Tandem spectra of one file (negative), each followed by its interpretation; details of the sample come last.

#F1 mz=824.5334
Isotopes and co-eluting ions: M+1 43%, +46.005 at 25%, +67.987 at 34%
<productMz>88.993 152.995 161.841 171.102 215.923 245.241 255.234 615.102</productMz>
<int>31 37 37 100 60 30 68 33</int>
<ion>"" "" "" "C9H15O3-" "" "" "C16H31O2-" ""</ion>
Annotation: Best ion formula, uncertain: C41H79NO13P-. This ion alone may not settle the call. Retention time: 7.3 min. Collision energy 25.

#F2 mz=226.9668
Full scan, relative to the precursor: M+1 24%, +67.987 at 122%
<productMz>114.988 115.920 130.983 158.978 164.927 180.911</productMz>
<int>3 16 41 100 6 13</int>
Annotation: Reads as inorganic or metal-containing ion. Retention time: 7.2 min. Collision energy 25.

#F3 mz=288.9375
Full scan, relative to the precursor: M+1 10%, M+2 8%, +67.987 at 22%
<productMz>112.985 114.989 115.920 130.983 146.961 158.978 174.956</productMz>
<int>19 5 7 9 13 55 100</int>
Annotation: Reads as inorganic or metal-containing ion. Retention time: 7.3 min. Collision energy 25.

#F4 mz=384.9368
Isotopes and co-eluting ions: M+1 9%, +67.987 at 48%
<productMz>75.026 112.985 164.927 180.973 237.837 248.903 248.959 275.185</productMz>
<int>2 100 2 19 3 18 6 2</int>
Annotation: Reads as salt cluster ion (C6O6F9Na2-). Retention time: 7.3 min. Collision energy 25.

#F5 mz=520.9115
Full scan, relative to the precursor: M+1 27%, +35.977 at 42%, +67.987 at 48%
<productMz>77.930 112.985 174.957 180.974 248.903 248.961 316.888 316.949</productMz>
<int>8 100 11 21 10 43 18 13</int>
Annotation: Reads as inorganic or metal-containing ion. Retention time: 7.2 min. Collision energy 25.

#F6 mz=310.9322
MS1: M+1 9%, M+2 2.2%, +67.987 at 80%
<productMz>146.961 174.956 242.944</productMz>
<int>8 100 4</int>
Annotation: Reads as inorganic or metal-containing ion. Retention time: 7.3 min. Collision energy 25.

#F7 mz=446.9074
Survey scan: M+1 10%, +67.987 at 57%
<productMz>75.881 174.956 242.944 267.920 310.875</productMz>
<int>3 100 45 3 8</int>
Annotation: Reads as inorganic or metal-containing ion. Retention time: 7.3 min. Collision energy 25.

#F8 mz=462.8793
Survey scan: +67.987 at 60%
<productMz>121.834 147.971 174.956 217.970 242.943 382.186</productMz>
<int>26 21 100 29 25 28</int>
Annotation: Reads as inorganic or metal-containing ion. Retention time: 7.3 min. Collision energy 25.

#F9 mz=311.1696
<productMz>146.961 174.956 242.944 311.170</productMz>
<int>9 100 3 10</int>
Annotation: Best ion formula, uncertain: C17H27O3S-. This spectrum alone may not be enough to confirm it. Some main peaks are unassigned, so the spectrum may be mixed. The spectrum may be mixed. Retention time: 7.3 min. Collision energy 25.

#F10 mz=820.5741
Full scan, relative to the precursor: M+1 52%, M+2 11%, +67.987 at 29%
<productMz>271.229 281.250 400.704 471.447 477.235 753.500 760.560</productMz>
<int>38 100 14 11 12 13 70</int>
<ion>"C16H31O3-" "C18H33O2-" "" "C32H57NO-•" "" "" ""</ion>
Annotation: Tentatively the lipid PC 34:1;O (C42H82NO9P, [M+HCOO]-). Retention time: 7.3 min. Collision energy 25.

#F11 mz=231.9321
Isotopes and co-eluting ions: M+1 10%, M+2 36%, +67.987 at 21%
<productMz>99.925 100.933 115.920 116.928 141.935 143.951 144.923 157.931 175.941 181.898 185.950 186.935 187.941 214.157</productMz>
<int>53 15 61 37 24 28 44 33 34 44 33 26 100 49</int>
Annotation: Reads as inorganic or metal-containing ion. Retention time: 7.2 min. Collision energy 25.

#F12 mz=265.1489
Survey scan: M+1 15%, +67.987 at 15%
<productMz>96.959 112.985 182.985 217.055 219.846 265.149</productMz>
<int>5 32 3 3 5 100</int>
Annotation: Best ion formula, uncertain: C12H25O4S-. Retention time: 7.3 min. Collision energy 25.

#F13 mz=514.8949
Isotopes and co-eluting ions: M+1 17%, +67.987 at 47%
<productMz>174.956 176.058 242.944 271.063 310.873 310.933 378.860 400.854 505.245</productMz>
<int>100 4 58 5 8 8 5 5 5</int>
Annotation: Reads as inorganic or metal-containing ion. Retention time: 7.3 min. Collision energy 25.

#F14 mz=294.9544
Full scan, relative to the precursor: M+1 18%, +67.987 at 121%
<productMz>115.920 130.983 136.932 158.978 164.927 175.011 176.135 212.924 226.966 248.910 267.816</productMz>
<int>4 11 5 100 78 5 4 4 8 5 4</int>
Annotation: Reads as inorganic or metal-containing ion. Retention time: 7.3 min. Collision energy 25.

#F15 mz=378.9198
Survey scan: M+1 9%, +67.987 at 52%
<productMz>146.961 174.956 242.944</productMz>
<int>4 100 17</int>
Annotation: Reads as inorganic or metal-containing ion. Retention time: 7.2 min. Collision energy 25.

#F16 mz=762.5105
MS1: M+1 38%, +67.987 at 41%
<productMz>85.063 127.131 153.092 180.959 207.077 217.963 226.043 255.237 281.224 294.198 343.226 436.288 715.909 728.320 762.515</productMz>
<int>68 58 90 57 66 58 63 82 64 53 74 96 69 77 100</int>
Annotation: Probably PE O-38:7;O, C43H74NO8P, as [M-H]-. Retention time: 7.3 min. Collision energy 25.

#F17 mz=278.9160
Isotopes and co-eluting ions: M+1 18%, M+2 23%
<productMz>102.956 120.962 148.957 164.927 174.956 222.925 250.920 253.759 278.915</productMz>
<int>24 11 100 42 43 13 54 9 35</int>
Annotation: Reads as inorganic or metal-containing ion. Retention time: 7.3 min. Collision energy 25.

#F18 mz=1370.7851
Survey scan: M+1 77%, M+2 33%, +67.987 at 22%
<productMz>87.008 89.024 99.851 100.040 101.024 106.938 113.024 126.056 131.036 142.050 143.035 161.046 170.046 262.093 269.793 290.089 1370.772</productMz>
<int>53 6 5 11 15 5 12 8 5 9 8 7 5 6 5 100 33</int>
<ion>"" "" "" "C4H6NO2-" "" "" "C5H5O3-" "C6H8NO2-" "C5H7O4-" "C6H8NO3-" "C6H7O4-" "C6H9O5-" "C7H8NO4-" "" "" "C11H16NO8-" "C65H116N3O27- precursor"</ion>
Annotation: Best ion formula, uncertain: C65H116N3O27-. Retention time: 7.3 min. Collision energy 25.
Chance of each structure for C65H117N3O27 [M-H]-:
GM2 t18:0/16:1, CCCCCCC=CCCCCCCCC(=O)NC(COC1OC(CO)C(OC2OC(CO)C(OC3OC(CO)C(O)C(O)C3NC(C)=O)C(OC3(C(=O)O)CC(O)C(NC(C)=O)C(C(O)C(O)CO)O3)C2O)C(O)C1O)C(O)C(O)CCCCCCCCCCCCCC, p=29%
other, p=71%

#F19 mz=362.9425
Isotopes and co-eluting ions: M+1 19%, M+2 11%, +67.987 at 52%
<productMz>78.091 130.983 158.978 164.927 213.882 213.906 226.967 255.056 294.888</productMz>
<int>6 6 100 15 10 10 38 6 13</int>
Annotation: Reads as inorganic or metal-containing ion. Retention time: 7.3 min. Collision energy 25.

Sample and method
Source: Homo sapiens
Instrument: ABI Sciex 6600 TripleTOF
Material: Cultured cells
Strain: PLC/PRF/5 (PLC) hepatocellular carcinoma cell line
Genotype: wild type
Run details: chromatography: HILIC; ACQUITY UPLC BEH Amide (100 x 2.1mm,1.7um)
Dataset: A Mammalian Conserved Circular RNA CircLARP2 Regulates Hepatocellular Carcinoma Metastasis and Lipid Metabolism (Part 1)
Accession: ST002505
